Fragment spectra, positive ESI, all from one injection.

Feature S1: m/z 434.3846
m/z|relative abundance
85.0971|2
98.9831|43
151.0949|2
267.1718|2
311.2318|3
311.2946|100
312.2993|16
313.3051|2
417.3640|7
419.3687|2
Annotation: Ion formula C24H52NO5+; adduct and structure open. Much of the strong signal is not assigned to this ion. RT 8.2 min.

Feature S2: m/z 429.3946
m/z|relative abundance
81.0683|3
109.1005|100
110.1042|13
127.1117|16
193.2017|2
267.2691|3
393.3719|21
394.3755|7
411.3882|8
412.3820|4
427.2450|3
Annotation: Ion formula C26H53O4+; adduct and structure open. This scan alone may not settle the call. RT 8.4 min.
Fragment ions: m/z 393.3719 C26H49O2+ (loss of 2 H2O); m/z 127.1117 C8H15O+; m/z 109.1005 C8H13+

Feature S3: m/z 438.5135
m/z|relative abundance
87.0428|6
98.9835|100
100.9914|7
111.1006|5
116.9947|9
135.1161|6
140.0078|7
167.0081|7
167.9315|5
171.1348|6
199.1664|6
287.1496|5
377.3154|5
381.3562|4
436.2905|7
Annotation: Reads as inorganic or metal-containing ion. This scan alone may not settle the call. RT 8.4 min.

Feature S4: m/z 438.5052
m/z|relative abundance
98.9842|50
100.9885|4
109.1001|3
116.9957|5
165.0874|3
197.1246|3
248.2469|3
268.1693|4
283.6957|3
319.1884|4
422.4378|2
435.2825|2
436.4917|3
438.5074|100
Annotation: Reads as inorganic or metal-containing ion. RT 8.4 min.

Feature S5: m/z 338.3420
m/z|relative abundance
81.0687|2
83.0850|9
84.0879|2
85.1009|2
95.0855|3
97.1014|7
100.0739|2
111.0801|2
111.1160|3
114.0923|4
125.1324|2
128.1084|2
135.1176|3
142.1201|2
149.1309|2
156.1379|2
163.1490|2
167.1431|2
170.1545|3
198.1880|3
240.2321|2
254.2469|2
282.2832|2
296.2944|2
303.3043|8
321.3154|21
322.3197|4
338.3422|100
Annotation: A weak lead: FA 22:1 amide, C22H43NO, [M+H]+. RT 8.4 min.
Fragment ions: m/z 338.3422 precursor; m/z 321.3154 C22H41O+ (loss of NH3); m/z 303.3043 C22H39+ (loss of H2O + NH3); m/z 296.2944 C19H38NO+ (loss of C3H6); m/z 254.2469 C16H32NO+ (loss of C6H12); m/z 240.2321 C15H30NO+ (loss of C7H14); m/z 170.1545 C10H20NO+ (loss of C12H24); m/z 167.1431 C11H19O+ (loss of C11H25N); m/z 156.1379 C9H18NO+ (loss of C13H26); m/z 125.1324 C9H17+; m/z 111.1160 C8H15+; m/z 111.0801 C7H11O+; m/z 97.1014 C7H13+; m/z 95.0855 C7H11+; m/z 85.1009 C6H13+; m/z 83.0850 C6H11+; m/z 81.0687 C6H9+

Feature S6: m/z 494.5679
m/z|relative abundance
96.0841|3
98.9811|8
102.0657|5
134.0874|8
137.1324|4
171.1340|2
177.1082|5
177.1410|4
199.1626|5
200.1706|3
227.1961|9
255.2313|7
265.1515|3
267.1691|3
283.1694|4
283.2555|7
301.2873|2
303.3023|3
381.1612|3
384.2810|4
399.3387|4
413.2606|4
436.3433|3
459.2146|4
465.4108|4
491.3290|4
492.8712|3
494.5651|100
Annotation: Tentative composition C34H72N+. This scan alone may not settle the call. RT 8.3 min.

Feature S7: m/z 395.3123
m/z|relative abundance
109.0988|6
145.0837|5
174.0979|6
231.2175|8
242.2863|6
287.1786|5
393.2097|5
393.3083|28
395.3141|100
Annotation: Ion formula C22H44NaO4+; adduct and structure open. Another ion of the same compound would help confirm this. RT 8.2 min.

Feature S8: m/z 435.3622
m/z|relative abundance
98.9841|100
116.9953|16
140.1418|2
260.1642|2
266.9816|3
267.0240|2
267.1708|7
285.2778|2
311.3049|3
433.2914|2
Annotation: [M+H]+ of C24H51O4P; best candidate, uncertain: Tris(2-ethylhexyl)phosphate, CCCCC(CC)COP(=O)(OCC(CC)CCCC)OCC(CC)CCCC. Likely class: Organic phosphoric acids and derivatives. RT 8.2 min.
Ranked candidates for C24H51O4P [M+H]+: Tris(2-ethylhexyl)phosphate, CCCCC(CC)COP(=O)(OCC(CC)CCCC)OCC(CC)CCCC (0.67); dodecyl dihexyl phosphate, CCCCCCCCCCCCOP(=O)(OCCCCCC)OCCCCCC (0.05); something else (0.28)
Fragment ions: m/z 267.1708 C12H28O4P+ (loss of C12H24); m/z 98.9841 H4O4P+

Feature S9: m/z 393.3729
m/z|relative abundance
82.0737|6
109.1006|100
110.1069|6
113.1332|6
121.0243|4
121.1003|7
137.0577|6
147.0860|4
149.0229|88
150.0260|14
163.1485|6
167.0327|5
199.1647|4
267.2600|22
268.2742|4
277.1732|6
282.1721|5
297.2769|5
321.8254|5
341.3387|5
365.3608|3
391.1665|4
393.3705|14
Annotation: Ion formula C26H49O2+; adduct and structure open. This scan alone may not settle the call. RT 8.4 min.

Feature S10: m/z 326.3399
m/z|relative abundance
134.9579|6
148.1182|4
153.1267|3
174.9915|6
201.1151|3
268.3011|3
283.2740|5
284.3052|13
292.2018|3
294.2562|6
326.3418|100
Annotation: Tentative composition C21H44NO+. This scan alone may not settle the call. RT 8.3 min.

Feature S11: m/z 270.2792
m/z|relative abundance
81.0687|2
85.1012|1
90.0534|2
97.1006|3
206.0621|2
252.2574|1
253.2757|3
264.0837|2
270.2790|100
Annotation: Tentative composition C17H36NO+. RT 8.2 min.
Ranked candidates for C17H35NO [M+H]+: 9-nitrosoheptadecane, CCCCCCCCC(CCCCCCCC)N=O (0.08); 1-aminoheptadec-3-en-2-ol, CCCCCCCCCCCCCC=CC(O)CN (0.04); 5-nitrosoheptadecane, CCCCCCCCCCCCC(CCCC)N=O (0.04); something else (0.84)
Fragment ions: m/z 270.2790 precursor; m/z 97.1006 C7H13+ (loss of C10H23NO); m/z 85.1012 C6H13+ (loss of C11H23NO); m/z 81.0687 C6H9+ (loss of C11H27NO)

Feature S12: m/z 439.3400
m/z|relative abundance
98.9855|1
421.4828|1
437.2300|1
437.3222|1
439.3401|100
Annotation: Tentative composition C24H48NaO5+. Another ion of the same compound would help confirm this. RT 8.2 min.

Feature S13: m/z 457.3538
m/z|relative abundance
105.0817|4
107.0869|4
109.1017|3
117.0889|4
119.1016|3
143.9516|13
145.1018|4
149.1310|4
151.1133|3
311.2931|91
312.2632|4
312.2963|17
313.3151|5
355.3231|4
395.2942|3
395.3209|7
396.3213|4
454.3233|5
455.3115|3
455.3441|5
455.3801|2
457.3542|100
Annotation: Tentative composition C26H49O6+. This scan alone may not settle the call. RT 8.1 min.
Fragment ions: m/z 457.3542 precursor; m/z 311.2931 C20H39O2+ (loss of C6H10O4); m/z 145.1018 C11H13+

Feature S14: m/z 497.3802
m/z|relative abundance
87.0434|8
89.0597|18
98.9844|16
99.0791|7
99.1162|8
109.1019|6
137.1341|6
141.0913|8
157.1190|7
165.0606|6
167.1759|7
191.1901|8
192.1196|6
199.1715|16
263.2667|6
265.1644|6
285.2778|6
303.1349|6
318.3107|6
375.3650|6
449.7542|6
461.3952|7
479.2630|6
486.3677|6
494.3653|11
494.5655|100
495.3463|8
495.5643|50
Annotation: Fragments with one fitting formula: 141.0913 C8H13O2+, 109.1019 C8H13+, 99.1162 C7H15+, 89.0597 C4H9O2+, 87.0434 C4H7O2+. No formula scored well. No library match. RT 8.2 min.

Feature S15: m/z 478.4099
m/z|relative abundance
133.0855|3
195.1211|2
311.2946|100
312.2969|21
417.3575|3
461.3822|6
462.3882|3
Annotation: Ion formula C26H56NO6+; adduct and structure open. Much of the strong signal is not assigned to this ion. RT 8.2 min.

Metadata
Species: Homo sapiens
MS platform: maXis
Preparation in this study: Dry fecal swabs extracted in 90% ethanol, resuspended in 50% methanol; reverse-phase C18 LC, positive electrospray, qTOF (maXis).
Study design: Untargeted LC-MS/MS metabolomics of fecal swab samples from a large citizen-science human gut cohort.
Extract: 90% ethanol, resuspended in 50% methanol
Material: feces
Study: AmericanGut3K dataset
Tags: Fecal
